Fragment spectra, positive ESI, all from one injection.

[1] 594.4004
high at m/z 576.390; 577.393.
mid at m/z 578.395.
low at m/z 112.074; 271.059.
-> Ion formula probably C33H56NO8+. Eluted at 4.0 min.
Peaks: 576.390 = C33H54NO7+ (H2O lost); 271.059 = C15H11O5+

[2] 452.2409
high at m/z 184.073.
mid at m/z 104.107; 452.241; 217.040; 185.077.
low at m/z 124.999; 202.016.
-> A weak lead: LPC 12:2;O, C20H38NO8P, [M+H]+. Eluted at 4.4 min.
Peaks: 452.241 = precursor; 184.073 = C5H15NO4P+; 124.999 = C2H6O4P+; 104.107 = C5H14NO+

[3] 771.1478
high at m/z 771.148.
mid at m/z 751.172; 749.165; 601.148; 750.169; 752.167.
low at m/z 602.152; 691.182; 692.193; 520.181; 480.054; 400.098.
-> Composition C37H36N2NaO9S3+; not identified further. Another ion of the same compound would help confirm this. Eluted at 4.4 min.

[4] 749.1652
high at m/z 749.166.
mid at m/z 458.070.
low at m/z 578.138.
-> Composition C37H37N2O9S3+; not identified further. A better scan would help confirm this. Eluted at 5.5 min.

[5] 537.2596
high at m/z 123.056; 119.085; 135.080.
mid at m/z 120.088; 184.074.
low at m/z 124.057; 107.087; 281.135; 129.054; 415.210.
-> Small ions: 123.056 C6H7N2O+, 119.085 C9H11+. No confident formula. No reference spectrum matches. Eluted at 6.3 min.

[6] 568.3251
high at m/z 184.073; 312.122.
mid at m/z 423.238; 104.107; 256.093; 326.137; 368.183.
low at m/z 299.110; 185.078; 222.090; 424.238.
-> A weak lead: PC 18:1;O2, C26H50NO10P, [M+H]+. Eluted at 6.4 min.
Peaks: 423.238 = C23H35O7+; 368.183 = C15H31NO7P+; 326.137 = C12H25NO7P+; 312.122 = C11H23NO7P+; 184.073 = C5H15NO4P+; 104.107 = C5H14NO+

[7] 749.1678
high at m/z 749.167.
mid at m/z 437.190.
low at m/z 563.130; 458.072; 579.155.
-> Ion formula probably C37H37N2O9S3+. Class: Benzene and substituted derivatives. Eluted at 6.7 min.
Peaks: 749.167 = precursor; 437.190 = C25H29N2O3S+

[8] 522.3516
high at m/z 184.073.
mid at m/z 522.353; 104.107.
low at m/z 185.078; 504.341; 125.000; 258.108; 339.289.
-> Ion formula probably C24H54NNaO7P+. Another ion of the same compound would help confirm this. Eluted at 7.2 min.
Peaks: 522.353 = precursor; 504.341 = C24H52NNaO6P+ (H2O lost); 104.107 = C5H14NO+

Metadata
Source given for the study: food metagenome
Acquired on: maXis
Material: food
Extract: ethanol-water
Method: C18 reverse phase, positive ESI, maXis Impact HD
Study: GFOP - Food - Plate1-26;28
MassIVE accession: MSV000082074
